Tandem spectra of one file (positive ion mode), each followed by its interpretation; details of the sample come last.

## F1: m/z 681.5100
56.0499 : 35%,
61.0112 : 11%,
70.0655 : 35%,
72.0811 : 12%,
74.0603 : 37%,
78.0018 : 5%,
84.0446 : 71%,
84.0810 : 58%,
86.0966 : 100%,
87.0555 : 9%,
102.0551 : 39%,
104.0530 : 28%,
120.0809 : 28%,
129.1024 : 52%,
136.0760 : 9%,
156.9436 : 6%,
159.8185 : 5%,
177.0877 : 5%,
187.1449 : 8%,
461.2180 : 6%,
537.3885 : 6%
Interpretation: Fragments with one fitting formula: 136.0760 C8H10NO+, 129.1024 C6H13N2O+, 120.0809 C8H10N+, 102.0551 C4H8NO2+, 87.0555 C3H7N2O+, 86.0966 C5H12N+, 84.0810 C5H10N+, 84.0446 C4H6NO+, 74.0603 C3H8NO+, 72.0811 C4H10N+, 70.0655 C4H8N+, 56.0499 C3H6N+. No formula scored well. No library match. Retention time: 267 s.

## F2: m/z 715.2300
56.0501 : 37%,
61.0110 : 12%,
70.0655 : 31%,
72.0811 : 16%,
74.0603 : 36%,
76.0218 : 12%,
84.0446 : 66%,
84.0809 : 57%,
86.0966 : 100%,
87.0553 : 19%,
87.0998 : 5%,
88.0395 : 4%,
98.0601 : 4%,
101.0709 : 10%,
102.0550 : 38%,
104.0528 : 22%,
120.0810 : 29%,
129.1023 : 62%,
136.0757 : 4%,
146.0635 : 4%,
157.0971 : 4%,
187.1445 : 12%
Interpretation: Fragments with one fitting formula: 129.1023 C6H13N2O+, 120.0810 C8H10N+, 102.0550 C4H8NO2+, 101.0709 C4H9N2O+, 87.0553 C3H7N2O+, 86.0966 C5H12N+, 84.0809 C5H10N+, 84.0446 C4H6NO+, 74.0603 C3H8NO+, 72.0811 C4H10N+, 70.0655 C4H8N+, 56.0501 C3H6N+. Tentative formulas, best first: C36H40N2NaO10S+ (score 0.09, explains 98%). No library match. Retention time: 262 s.

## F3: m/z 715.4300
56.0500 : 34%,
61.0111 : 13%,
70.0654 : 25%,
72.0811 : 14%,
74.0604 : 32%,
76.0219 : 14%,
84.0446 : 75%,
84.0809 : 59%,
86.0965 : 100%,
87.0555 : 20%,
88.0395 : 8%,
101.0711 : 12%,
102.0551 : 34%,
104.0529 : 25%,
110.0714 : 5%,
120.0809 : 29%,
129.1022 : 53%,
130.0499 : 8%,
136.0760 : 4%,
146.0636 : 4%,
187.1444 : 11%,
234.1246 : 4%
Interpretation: Fragments with one fitting formula: 130.0499 C5H8NO3+, 129.1022 C6H13N2O+, 120.0809 C8H10N+, 102.0551 C4H8NO2+, 101.0711 C4H9N2O+, 88.0395 C3H6NO2+, 87.0555 C3H7N2O+, 86.0965 C5H12N+, 84.0809 C5H10N+, 84.0446 C4H6NO+, 74.0604 C3H8NO+, 72.0811 C4H10N+, 70.0654 C4H8N+, 56.0500 C3H6N+. No formula scored well. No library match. Retention time: 256 s.

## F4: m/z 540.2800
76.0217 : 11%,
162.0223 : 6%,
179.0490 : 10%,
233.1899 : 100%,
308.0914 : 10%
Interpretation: Tentative formulas, best first: C31H42NO5S+ (score 0.10, explains 100%). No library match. Retention time: 268 s.

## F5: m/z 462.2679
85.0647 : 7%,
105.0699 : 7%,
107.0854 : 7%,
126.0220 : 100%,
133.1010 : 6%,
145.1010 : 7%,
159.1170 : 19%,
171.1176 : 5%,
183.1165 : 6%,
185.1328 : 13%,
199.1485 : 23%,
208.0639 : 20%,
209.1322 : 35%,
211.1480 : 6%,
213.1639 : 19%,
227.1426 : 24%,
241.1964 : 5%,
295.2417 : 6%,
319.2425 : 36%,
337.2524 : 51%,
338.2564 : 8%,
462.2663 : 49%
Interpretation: Tentative composition C26H40NO4S+. Retention time: 268 s.
Annotated peaks: m/z 85.0647 C5H9O+ | m/z 105.0699 C8H9+ | m/z 107.0854 C8H11+ | m/z 126.0220 C2H8NO3S+ | m/z 133.1010 C10H13+ | m/z 145.1010 C11H13+ | m/z 159.1170 C12H15+ | m/z 171.1176 C13H15+ | m/z 183.1165 C14H15+ | m/z 185.1328 C14H17+ | m/z 199.1485 C15H19+ | m/z 208.0639 C7H14NO4S+ | m/z 209.1322 C16H17+ | m/z 211.1480 C16H19+ | m/z 213.1639 C16H21+ | m/z 227.1426 C16H19O+ | m/z 295.2417 C22H31+ loss of C4H9NO4S | m/z 319.2425 C24H31+ loss of C2H9NO4S | m/z 337.2524 C24H33O+ loss of C2H7NO3S | m/z 462.2663 precursor

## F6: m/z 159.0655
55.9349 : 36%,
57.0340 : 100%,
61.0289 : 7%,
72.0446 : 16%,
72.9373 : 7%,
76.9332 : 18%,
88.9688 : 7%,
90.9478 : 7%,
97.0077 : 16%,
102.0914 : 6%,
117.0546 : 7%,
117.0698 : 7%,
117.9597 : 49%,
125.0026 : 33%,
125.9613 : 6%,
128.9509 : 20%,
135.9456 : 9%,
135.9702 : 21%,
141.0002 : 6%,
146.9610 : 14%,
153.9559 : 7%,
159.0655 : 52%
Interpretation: C7H11O4+; most likely C7H10O4 as [M+H]+. No structure assigned. Retention time: 267 s.

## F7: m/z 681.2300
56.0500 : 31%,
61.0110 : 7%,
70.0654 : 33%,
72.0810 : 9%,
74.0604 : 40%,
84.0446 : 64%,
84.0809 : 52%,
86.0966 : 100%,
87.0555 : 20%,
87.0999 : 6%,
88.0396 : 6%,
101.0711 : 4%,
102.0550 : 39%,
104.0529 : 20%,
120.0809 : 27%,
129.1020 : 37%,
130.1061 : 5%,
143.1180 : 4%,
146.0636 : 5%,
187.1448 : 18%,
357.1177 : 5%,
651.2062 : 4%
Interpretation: Fragments with one fitting formula: 120.0809 C8H10N+, 102.0550 C4H8NO2+, 88.0396 C3H6NO2+, 87.0555 C3H7N2O+, 86.0966 C5H12N+, 84.0809 C5H10N+, 84.0446 C4H6NO+, 74.0604 C3H8NO+, 72.0810 C4H10N+, 70.0654 C4H8N+, 56.0500 C3H6N+. Tentative formulas, best first: C26H41N4O15S+ (score 0.10, explains 95%). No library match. Retention time: 259 s.

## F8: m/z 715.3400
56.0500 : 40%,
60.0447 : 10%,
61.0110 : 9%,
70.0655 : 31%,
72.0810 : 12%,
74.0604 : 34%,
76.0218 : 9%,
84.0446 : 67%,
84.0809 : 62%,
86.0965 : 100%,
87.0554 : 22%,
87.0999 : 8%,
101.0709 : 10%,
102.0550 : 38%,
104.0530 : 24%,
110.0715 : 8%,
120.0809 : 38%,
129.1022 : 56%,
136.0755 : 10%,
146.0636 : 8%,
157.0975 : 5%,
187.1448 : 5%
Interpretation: Fragments with one fitting formula: 129.1022 C6H13N2O+, 120.0809 C8H10N+, 110.0715 C5H8N3+, 102.0550 C4H8NO2+, 101.0709 C4H9N2O+, 87.0554 C3H7N2O+, 86.0965 C5H12N+, 84.0809 C5H10N+, 84.0446 C4H6NO+, 74.0604 C3H8NO+, 72.0810 C4H10N+, 70.0655 C4H8N+, 60.0447 C2H6NO+, 56.0500 C3H6N+. No formula scored well. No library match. Retention time: 258 s.

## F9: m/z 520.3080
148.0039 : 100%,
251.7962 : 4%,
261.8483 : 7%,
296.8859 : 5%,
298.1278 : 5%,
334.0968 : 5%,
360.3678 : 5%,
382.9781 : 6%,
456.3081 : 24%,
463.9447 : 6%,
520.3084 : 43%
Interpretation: Tentative composition C27H47NNaO5S+. A better scan would help confirm this. Retention time: 263 s.
Annotated peaks: m/z 456.3081 C26H43NNaO4+ loss of CH4OS | m/z 520.3084 precursor

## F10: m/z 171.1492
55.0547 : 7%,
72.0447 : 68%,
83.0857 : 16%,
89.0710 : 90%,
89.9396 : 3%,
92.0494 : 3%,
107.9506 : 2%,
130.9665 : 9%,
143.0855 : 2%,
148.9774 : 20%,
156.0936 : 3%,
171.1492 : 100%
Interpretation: C9H19N2O+; most likely C9H18N2O as [M+H]+. No structure assigned. Retention time: 255 s.
Structure candidates for C9H18N2O [M+H]+, most likely first: 3-Cyclohexyl-1,1-dimethylurea, CN(C)C(=O)NC1CCCCC1: 0.28 | other: 0.72
Annotated peaks: m/z 55.0547 C4H7+ loss of C5H12N2O | m/z 72.0447 C3H6NO+ loss of C6H13N | m/z 83.0857 C6H11+ loss of C3H8N2O | m/z 89.0710 C3H9N2O+ loss of C6H10 | m/z 171.1492 precursor

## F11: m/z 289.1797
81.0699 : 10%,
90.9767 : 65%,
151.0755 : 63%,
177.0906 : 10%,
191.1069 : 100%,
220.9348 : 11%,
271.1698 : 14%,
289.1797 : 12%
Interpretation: C18H25O3+; most likely C18H24O3 as [M+H]+. No structure assigned. Retention time: 257 s.
Annotated peaks: m/z 81.0699 C6H9+ | m/z 151.0755 C9H11O2+ loss of C9H14O | m/z 177.0906 C11H13O2+ loss of C7H12O | m/z 191.1069 C12H15O2+ loss of C6H10O | m/z 271.1698 C18H23O2+ loss of H2O | m/z 289.1797 precursor

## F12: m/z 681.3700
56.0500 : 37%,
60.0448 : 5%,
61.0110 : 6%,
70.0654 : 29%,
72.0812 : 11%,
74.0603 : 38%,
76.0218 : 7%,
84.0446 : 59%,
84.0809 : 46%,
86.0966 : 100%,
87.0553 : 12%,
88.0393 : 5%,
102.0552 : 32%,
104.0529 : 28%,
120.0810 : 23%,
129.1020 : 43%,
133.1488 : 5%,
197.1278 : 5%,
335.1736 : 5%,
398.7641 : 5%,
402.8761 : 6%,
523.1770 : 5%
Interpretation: Fragments with one fitting formula: 120.0810 C8H10N+, 102.0552 C4H8NO2+, 87.0553 C3H7N2O+, 86.0966 C5H12N+, 84.0809 C5H10N+, 84.0446 C4H6NO+, 74.0603 C3H8NO+, 72.0812 C4H10N+, 70.0654 C4H8N+, 60.0448 C2H6NO+, 56.0500 C3H6N+. No formula scored well. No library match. Retention time: 266 s.

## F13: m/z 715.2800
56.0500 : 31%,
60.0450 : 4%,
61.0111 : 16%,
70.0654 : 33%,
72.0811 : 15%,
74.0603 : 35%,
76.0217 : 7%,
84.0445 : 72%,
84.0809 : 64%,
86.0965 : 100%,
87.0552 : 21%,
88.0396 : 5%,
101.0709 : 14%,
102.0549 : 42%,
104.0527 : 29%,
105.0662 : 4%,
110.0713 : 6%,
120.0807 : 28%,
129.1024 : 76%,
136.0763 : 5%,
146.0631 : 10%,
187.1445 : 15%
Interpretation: Fragments with one fitting formula: 136.0763 C8H10NO+, 129.1024 C6H13N2O+, 120.0807 C8H10N+, 110.0713 C5H8N3+, 102.0549 C4H8NO2+, 101.0709 C4H9N2O+, 87.0552 C3H7N2O+, 86.0965 C5H12N+, 84.0809 C5H10N+, 84.0445 C4H6NO+, 74.0603 C3H8NO+, 72.0811 C4H10N+, 70.0654 C4H8N+, 56.0500 C3H6N+. No formula scored well. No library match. Retention time: 264 s.

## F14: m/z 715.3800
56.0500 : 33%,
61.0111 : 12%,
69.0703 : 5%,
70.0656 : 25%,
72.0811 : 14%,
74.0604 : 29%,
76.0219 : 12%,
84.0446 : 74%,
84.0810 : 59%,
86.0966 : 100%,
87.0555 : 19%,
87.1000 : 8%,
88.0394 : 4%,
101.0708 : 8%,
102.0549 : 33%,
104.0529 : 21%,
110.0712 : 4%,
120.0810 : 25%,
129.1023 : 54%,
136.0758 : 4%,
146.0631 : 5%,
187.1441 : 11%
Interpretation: Fragments with one fitting formula: 129.1023 C6H13N2O+, 120.0810 C8H10N+, 102.0549 C4H8NO2+, 101.0708 C4H9N2O+, 87.0555 C3H7N2O+, 86.0966 C5H12N+, 84.0810 C5H10N+, 84.0446 C4H6NO+, 74.0604 C3H8NO+, 72.0811 C4H10N+, 70.0656 C4H8N+, 56.0500 C3H6N+. No formula scored well. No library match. Retention time: 262 s.

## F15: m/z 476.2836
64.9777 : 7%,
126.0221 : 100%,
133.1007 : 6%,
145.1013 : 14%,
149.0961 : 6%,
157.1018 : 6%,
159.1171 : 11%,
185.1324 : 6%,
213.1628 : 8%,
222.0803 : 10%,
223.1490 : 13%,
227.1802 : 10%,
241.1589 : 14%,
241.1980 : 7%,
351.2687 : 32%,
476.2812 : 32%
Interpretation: C27H42NO4S+; most likely C27H45NO6S as [M+H-2H2O]+. No structure assigned. Class: Steroids and steroid derivatives. Retention time: 266 s.
Structure candidates for C27H45NO6S [M+H-2H2O]+, most likely first: CC(C1CC1C(=O)NCCS(=O)(=O)O)C1CCC2C3C(O)CC4CC(O)CCC4(C)C3CCC12C: 0.18 | CC(CC(C)C1CCC2C3C(=O)CC4CC(O)CCC4(C)C3CCC12C)C(=O)NCCS(=O)(=O)O: 0.06 | CC(CCCC(=O)NCCS(=O)(=O)O)C1CCC2C3C=CC4CC(O)CCC4(C)C3CC(O)C12C (in silico): 0.04 | other: 0.72
Annotated peaks: m/z 126.0221 C2H8NO3S+ | m/z 133.1007 C10H13+ | m/z 145.1013 C11H13+ | m/z 149.0961 C10H13O+ | m/z 157.1018 C12H13+ | m/z 159.1171 C12H15+ | m/z 185.1324 C14H17+ | m/z 222.0803 C8H16NO4S+ | m/z 223.1490 C17H19+ | m/z 227.1802 C17H23+ | m/z 241.1589 C17H21O+ | m/z 241.1980 C15H29S+ | m/z 351.2687 C25H35O+ loss of C2H7NO3S | m/z 476.2812 precursor

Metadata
Species: Mus musculus
MS platform: Q Exactive
Study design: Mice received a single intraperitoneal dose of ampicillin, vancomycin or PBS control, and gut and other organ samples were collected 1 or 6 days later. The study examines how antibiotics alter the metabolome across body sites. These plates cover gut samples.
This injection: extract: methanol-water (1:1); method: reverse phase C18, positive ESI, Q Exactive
Project: ABX 3D Mouse Plates 1-16
